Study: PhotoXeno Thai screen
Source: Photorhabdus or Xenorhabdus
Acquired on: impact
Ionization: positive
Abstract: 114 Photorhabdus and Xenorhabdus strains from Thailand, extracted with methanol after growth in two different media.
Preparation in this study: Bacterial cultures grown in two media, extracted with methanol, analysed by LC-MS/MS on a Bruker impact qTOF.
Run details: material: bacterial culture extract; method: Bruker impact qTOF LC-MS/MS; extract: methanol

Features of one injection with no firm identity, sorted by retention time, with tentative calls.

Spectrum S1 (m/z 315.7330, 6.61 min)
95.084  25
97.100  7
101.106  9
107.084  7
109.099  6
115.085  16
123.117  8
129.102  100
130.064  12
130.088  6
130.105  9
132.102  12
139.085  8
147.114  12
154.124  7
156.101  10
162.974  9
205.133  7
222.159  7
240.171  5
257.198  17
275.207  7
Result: Low-mass fragments fit 115.085 C5H11N2O+, 101.106 C5H13N2+, 97.100 C7H13+. Formula: undetermined. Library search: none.

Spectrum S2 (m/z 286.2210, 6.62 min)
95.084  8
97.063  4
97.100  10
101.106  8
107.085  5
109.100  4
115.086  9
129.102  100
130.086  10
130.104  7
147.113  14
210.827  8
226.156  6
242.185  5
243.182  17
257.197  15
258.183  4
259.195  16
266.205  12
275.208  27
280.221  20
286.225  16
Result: Low-mass fragments fit 115.086 C5H11N2O+, 101.106 C5H13N2+, 97.100 C7H13+. Formula: undetermined. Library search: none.

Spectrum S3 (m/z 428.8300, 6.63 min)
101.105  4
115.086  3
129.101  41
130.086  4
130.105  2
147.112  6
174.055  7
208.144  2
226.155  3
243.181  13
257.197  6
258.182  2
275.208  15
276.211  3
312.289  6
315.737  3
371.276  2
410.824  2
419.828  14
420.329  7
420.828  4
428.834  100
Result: Low-mass fragments fit 115.086 C5H11N2O+, 101.105 C5H13N2+. Formula: undetermined. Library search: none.

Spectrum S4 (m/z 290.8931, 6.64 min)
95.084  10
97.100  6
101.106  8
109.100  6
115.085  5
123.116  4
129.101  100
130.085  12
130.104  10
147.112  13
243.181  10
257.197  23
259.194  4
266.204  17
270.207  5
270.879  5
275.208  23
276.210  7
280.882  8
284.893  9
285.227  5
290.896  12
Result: Formula: undetermined. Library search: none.

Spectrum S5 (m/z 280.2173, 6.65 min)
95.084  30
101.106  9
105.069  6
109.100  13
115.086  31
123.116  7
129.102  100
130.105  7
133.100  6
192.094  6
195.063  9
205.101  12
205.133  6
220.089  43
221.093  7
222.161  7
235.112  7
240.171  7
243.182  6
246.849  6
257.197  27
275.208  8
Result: Low-mass fragments fit 101.106 C5H13N2+. Formula: undetermined. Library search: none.

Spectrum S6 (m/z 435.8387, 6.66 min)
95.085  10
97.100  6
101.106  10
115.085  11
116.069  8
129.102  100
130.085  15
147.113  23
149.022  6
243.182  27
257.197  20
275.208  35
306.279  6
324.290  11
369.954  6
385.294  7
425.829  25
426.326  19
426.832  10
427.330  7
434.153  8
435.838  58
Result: Low-mass fragments fit 116.069 C5H10NO2+, 115.085 C5H11N2O+, 101.106 C5H13N2+, 97.100 C7H13+. Formula: undetermined. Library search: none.

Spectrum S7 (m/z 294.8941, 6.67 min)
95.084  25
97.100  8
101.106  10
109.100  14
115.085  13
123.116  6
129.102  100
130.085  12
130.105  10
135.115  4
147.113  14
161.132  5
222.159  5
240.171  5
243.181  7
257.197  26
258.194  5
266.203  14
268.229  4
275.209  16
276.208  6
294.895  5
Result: Formula: undetermined. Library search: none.

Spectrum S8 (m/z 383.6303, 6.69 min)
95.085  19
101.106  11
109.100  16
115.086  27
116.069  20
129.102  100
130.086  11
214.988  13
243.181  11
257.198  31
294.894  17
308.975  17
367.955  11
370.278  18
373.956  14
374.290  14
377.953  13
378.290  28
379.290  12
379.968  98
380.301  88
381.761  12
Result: Low-mass fragments fit 116.069 C5H10NO2+, 115.086 C5H11N2O+, 101.106 C5H13N2+. Formula: undetermined. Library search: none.

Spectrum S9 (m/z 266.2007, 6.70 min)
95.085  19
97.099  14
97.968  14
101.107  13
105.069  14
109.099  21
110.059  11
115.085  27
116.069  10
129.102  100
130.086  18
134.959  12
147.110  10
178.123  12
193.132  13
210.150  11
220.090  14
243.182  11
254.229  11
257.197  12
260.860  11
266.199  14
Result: Low-mass fragments fit 101.107 C5H13N2+. Formula: undetermined. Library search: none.

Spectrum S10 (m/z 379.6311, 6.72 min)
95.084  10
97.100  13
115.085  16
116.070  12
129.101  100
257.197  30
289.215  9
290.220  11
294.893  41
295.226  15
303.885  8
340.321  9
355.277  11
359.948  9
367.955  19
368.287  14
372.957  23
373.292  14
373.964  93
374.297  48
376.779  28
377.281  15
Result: Low-mass fragments fit 116.070 C5H10NO2+, 115.085 C5H11N2O+, 97.100 C7H13+. Formula: undetermined. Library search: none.

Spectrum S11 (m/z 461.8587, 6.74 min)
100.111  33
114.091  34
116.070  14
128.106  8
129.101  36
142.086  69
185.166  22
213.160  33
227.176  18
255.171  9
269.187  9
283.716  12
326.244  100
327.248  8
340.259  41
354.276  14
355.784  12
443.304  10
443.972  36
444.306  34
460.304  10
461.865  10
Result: Low-mass fragments fit 116.070 C5H10NO2+, 100.111 C6H14N+. Formula: undetermined. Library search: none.

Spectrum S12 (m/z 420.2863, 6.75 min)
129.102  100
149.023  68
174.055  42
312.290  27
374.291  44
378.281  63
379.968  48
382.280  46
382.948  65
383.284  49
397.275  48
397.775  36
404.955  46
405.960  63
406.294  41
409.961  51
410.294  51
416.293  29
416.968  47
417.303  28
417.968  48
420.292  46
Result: Formula: undetermined. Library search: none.

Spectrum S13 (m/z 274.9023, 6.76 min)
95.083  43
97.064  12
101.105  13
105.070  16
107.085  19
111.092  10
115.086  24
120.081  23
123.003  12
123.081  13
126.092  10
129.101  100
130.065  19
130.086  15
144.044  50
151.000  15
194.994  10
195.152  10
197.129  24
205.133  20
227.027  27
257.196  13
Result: Formula: undetermined. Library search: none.

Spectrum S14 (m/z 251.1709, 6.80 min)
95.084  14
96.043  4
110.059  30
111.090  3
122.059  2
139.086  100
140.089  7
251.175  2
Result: Candidate ion formulas, none certain: C14H23N2O2+, score 0.19. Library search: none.

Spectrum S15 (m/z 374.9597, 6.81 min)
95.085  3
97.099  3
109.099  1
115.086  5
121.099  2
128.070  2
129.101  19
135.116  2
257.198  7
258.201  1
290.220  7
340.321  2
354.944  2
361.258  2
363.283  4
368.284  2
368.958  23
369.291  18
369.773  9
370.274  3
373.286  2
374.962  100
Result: Low-mass fragments fit 115.086 C5H11N2O+, 97.099 C7H13+. Formula: undetermined. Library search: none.

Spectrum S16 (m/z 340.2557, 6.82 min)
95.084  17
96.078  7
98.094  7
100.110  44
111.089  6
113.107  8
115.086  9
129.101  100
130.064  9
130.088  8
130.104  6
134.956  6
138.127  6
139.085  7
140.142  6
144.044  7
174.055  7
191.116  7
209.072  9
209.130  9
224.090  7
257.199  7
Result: Low-mass fragments fit 140.142 C9H18N+, 115.086 C5H11N2O+, 113.107 C6H13N2+, 100.110 C6H14N+, 98.094 C6H12N+. Candidate ion formulas, none certain: C18H34N3O3+, score 0.12. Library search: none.

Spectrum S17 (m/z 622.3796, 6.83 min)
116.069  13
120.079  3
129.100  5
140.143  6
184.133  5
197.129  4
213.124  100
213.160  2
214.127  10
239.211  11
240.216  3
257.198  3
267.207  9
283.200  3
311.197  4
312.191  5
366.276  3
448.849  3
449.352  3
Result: Best ion formula, uncertain: C31H52N5O8+.
Annotated peaks: 239.211 C14H27N2O+; 213.124 C10H17N2O3+; 184.133 C10H18NO2+; 140.143 C9H18N+; 116.069 C5H10NO2+

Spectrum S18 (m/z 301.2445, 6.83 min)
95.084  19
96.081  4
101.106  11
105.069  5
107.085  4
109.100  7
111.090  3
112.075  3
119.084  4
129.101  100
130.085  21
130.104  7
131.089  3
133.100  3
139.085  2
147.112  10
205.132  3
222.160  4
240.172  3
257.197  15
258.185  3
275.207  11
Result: Tentatively Lys-C10:0, CCCCCCCCCC(=O)NC(CCCCN)C(=O)O (C16H32N2O3, [M+H]+). A better scan would help confirm this.
Ranked candidates for C16H32N2O3 [M+H]+: Lys-C10:0, CCCCCCCCCC(=O)NC(CCCCN)C(=O)O: 63%; other: 37%
Annotated peaks: 147.112 C6H15N2O2+; 130.085 C6H12NO2+; 109.100 C8H13+; 107.085 C8H11+; 105.069 C8H9+; 101.106 C5H13N2+; 96.081 C6H10N+; 95.084 C7H11+

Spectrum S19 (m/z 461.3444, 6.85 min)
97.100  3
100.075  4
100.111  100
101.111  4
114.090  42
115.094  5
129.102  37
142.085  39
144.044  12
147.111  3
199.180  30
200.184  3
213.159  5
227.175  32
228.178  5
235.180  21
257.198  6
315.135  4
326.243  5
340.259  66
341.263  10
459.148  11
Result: Ion C26H45N4O3+, likely [M+H]+ of C26H44N4O3; structure open.
Annotated peaks: 235.180 C14H23N2O+; 227.175 C12H23N2O2+; 213.159 C11H21N2O2+; 199.180 C11H23N2O+; 144.044 C9H6NO+; 142.085 C7H12NO2+; 114.090 C6H12NO+; 100.111 C6H14N+

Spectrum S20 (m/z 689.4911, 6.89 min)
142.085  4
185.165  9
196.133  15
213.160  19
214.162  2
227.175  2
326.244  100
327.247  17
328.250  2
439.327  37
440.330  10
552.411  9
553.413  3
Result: Ion C37H65N6O6+, likely [M+H]+ of C37H64N6O6; structure open.
Ranked candidates for C37H64N6O6 [M+H]+: CNC(C(=O)NC(C(=O)N(C)C(C(=O)N(C)C(C(=O)N(C)C(C(=O)NCCc1ccc(O)cc1)C(C)C)C(C)C)C(C)C)C(C)C)C(C)C: 8%; CNC(C(=O)NC(C(=O)N(C)C(C(=O)N(C)C(C(=O)N(C)C(C(=O)NCC(O)c1ccccc1)C(C)C)C(C)C)C(C)C)C(C)C)C(C)C: 7%; CNC(C(=O)NC(C(=O)N(C)C(C(=O)N(C)C(C(=O)N(C)C(C(=O)NCCc1ccccc1O)C(C)C)C(C)C)C(C)C)C(C)C)C(C)C (in silico): 5%; CNC(C(=O)NC(C(=O)N(C)C(C(=O)N(C)C(C(=O)N(C)C(C(=O)NCCc1cccc(O)c1)C(C)C)C(C)C)C(C)C)C(C)C)C(C)C (in silico): 3%; other: 77%
Annotated peaks: 213.160 C11H21N2O2+; 196.133 C11H18NO2+; 185.165 C10H21N2O+; 142.085 C7H12NO2+

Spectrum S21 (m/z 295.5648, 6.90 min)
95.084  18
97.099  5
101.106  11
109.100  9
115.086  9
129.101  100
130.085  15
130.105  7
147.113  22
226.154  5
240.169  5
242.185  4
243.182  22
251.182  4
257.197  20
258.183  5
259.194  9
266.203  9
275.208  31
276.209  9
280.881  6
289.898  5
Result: Formula: undetermined. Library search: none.

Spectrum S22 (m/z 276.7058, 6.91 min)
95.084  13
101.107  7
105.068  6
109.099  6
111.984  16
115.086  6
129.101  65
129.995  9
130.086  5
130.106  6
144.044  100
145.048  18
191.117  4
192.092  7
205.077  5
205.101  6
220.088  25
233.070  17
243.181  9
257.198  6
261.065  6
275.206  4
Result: Formula: undetermined. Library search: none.
